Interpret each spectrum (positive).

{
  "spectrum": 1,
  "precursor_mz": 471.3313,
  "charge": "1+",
  "ms2": [[54.0475,5],[57.0702,68,"C4H9+"],[78.0816,7],[80.9834,7],[89.0597,100],[92.9048,8],[121.0647,49,"C8H9O+"],[133.0861,59],[165.0907,35,"C10H13O2+"],[223.9801,9],[255.9001,9],[277.2156,18,"C18H29O2+ loss of C8H18O5"],[359.2067,12,"C18H31O7+ loss of C8H16"]]
}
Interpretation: Tentatively CC(C)(C)CC(C)(C)c1ccc(OCCOCCOCCOCCOCCOCCO)cc1 (C26H46O7, [M+H]+). Likely class: Benzene and substituted derivatives. Observed at 347 s.
Candidates for C26H46O7 [M+H]+, with the chance of each: CC(C)(C)CC(C)(C)c1ccc(OCCOCCOCCOCCOCCOCCO)cc1 0.67; something else 0.33

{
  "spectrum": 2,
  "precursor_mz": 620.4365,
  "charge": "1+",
  "ms2": [[57.0703,36,"C4H9+"],[58.9935,7],[87.0439,8,"C4H7O2+"],[89.0596,100,"C4H9O2+"],[121.0647,11,"C8H9O+"],[129.9713,7],[133.0857,68,"C6H13O3+"],[145.9909,6],[233.1903,15,"C16H25O+"],[277.2149,35,"C18H29O2+"],[427.7578,8],[447.3450,7],[489.3573,8,"C30H49O5+ loss of C2H13NO5"],[503.4549,9]]
}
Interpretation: Tentatively CCCCCCCCc1ccc(OCCOCCOCCOCCOCCOCCOCCOCCOCCO)cc1 or a related isomer (C32H58O10, [M+NH4]+). Observed at 378 s.
Candidates for C32H58O10 [M+NH4]+, with the chance of each: Igepal CA, CC(C)(C)CC(C)(C)c1ccc(OCCOCCOCCOCCOCCOCCOCCOCCOCCO)cc1 0.30; CCCCCCCCc1ccc(OCCOCCOCCOCCOCCOCCOCCOCCOCCO)cc1 0.28; something else 0.42

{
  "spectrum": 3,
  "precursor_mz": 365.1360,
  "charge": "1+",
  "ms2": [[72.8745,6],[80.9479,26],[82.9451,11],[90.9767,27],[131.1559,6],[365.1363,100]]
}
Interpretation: Ion formula C20H22NaO5+; adduct and structure open. Another ion of the same compound would help confirm this. Observed at 393 s.

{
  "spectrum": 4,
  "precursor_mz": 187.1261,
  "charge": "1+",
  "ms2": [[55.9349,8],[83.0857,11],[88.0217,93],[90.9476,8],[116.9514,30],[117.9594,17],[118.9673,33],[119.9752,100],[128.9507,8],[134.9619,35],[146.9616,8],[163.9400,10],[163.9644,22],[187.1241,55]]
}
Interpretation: No annotation. Observed at 404 s.

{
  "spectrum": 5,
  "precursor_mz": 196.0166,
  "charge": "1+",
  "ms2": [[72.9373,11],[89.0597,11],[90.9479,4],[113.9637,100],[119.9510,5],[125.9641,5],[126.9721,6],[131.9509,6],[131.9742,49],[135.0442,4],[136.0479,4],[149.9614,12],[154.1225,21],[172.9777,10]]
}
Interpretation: Reads as inorganic or metal-containing ion. Observed at 406 s.

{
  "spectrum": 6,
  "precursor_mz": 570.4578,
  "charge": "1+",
  "ms2": [[57.0703,23,"C4H9+"],[71.0858,24,"C5H11+"],[80.9480,8],[85.1010,9,"C6H13+"],[89.0597,100,"C4H9O2+"],[90.9767,32],[133.0861,54,"C6H13O3+"],[158.9638,6],[163.1755,7],[177.1122,7,"C8H17O4+"],[216.9234,9],[226.9519,10],[252.9747,7]]
}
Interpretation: Tentatively CCCCCCCCCCCCCOCCOCCOCCOCCOCCOCCOCCOCCO or a related isomer (C29H60O9, [M+NH4]+). Likely class: Organooxygen compounds. Observed at 440 s.
Candidates for C29H60O9 [M+NH4]+, with the chance of each: CCCCCCCCCCCCCOCCOCCOCCOCCOCCOCCOCCOCCO 0.53; CC(C)CCCCCCCCCCOCCOCCOCCOCCOCCOCCOCCOCCO 0.05; CCCCCCCCCCCC(C)OCCOCCOCCOCCOCCOCCOCCOCCO 0.04; something else 0.38

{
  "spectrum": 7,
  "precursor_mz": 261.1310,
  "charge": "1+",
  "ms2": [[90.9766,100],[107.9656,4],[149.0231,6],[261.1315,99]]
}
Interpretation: Tentative composition C10H22NaO6+. Another ion of the same compound would help confirm this. Observed at 441 s.

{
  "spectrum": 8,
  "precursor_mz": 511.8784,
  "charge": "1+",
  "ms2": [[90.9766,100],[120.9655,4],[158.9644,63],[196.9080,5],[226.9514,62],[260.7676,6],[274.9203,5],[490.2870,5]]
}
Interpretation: Reads as salt cluster ion (C6H9NO14Na5K2+). Observed at 457 s.

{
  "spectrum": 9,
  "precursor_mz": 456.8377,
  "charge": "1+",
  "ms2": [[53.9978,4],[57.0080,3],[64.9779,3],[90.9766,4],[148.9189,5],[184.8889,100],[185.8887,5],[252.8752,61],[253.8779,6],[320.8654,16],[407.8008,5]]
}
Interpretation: Reads as inorganic or metal-containing ion. Observed at 486 s.

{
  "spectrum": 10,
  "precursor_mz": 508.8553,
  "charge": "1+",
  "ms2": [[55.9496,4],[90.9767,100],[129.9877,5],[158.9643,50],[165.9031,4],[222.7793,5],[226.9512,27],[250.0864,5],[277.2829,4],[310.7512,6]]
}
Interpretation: Reads as inorganic or metal-containing ion. Observed at 499 s.

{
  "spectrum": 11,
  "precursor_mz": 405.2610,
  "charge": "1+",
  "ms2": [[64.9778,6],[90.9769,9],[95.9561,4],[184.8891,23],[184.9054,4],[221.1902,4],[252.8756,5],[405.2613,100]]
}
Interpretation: Tentative composition C22H38NaO5+. Another ion of the same compound would help confirm this. Observed at 507 s.

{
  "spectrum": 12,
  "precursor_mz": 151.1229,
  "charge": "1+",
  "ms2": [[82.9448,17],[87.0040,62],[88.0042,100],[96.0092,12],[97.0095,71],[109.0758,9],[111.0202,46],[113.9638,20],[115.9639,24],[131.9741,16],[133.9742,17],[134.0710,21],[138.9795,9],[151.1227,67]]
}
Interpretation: Unknown. Observed at 538 s.

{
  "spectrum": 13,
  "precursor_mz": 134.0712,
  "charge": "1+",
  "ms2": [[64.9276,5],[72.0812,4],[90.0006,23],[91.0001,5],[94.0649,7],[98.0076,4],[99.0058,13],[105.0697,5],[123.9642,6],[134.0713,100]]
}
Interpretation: Tentative composition C7H8N3+. The call may need more than this one scan. Observed at 543 s.

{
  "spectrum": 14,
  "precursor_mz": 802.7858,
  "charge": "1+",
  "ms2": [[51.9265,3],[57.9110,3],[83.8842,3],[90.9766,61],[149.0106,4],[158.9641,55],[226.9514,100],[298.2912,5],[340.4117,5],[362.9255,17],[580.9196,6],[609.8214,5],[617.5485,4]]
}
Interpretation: Reads as salt cluster ion (C9H13O20Cl2Na11K+). Observed at 565 s.

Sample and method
Mass spectrometer: Q Exactive
Sample: method: C18 RP UHPLC positive, Q Exactive; run type: blank
Dataset: Neurogerm Core buffer-stored samples.
